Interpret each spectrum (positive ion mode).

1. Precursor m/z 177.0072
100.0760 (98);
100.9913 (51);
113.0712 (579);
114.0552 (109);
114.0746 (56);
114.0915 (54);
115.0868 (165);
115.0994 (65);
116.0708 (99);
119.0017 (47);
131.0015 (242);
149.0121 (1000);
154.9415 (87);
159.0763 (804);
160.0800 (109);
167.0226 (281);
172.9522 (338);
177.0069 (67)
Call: Likely metal adduct ion. Confidence 0.65. Elutes at 23 s.

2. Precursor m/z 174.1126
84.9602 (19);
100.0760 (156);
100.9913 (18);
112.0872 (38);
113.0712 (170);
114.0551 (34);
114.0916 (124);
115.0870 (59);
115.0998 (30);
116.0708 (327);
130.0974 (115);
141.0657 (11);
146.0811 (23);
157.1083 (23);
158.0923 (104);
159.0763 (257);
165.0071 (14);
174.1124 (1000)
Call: The ion is C8H16NO3+. This scan alone may not settle the call. Elutes at 23 s.

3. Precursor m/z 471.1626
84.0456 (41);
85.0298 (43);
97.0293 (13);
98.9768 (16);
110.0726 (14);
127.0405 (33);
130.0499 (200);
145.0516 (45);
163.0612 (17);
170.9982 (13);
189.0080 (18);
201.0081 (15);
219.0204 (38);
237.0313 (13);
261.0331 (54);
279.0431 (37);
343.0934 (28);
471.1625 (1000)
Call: Tentative composition C20H32KO10+. This ion alone may not settle the call. Elutes at 24 s.

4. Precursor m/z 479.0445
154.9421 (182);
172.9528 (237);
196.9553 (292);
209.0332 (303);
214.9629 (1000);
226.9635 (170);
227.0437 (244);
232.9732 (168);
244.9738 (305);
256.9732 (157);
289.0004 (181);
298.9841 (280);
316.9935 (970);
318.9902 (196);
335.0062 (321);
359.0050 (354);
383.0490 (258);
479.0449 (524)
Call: Likely inorganic or metal-containing ion. Confidence 0.80. Elutes at 24 s.

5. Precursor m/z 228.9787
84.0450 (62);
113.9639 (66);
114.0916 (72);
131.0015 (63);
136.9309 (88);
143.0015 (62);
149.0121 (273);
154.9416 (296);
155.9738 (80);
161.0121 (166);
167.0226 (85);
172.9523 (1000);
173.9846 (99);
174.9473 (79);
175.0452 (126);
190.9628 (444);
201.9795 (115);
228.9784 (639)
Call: Likely inorganic or metal-containing ion. This scan alone may not settle the call. Confidence 0.78. Elutes at 23 s.

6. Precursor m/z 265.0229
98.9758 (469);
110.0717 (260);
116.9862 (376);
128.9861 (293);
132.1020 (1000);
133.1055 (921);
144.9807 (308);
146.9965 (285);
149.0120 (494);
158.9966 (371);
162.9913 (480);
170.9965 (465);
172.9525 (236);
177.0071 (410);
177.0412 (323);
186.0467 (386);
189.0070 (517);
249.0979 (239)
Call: Likely metal adduct ion. Confidence 0.57. Elutes at 24 s.

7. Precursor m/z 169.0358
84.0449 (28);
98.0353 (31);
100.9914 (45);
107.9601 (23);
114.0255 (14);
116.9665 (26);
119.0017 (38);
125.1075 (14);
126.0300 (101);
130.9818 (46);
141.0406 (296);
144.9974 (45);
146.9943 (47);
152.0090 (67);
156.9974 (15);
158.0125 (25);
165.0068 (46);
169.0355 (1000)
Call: Tentatively Uric acid, O=c1[nH]c(=O)c2[nH]c(O)nc2[nH]1 or a related isomer (C5H4N4O3, [M+H]+). This scan alone may not settle the call. Confidence 0.51. Elutes at 25 s.
Peak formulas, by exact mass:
m/z 169.0355 C5H5N4O3+ (precursor)
m/z 141.0406 C4H5N4O2+
m/z 126.0300 C4H4N3O2+
m/z 98.0353 C3H4N3O+

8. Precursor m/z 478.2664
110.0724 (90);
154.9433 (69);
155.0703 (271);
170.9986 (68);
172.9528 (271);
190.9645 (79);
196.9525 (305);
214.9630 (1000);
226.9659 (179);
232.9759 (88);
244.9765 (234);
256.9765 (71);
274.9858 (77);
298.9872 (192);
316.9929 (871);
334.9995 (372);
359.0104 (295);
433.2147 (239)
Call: No confident match or formula. Elutes at 25 s.

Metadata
Organism or sample type: Homo sapiens
Instrument: Q Exactive
Preparation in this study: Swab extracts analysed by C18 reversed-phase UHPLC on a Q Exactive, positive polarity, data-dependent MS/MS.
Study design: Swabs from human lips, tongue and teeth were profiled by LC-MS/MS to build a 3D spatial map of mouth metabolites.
Method: C18 RP-UHPLC, Q Exactive, positive mode
Material: mouth swab
Dataset: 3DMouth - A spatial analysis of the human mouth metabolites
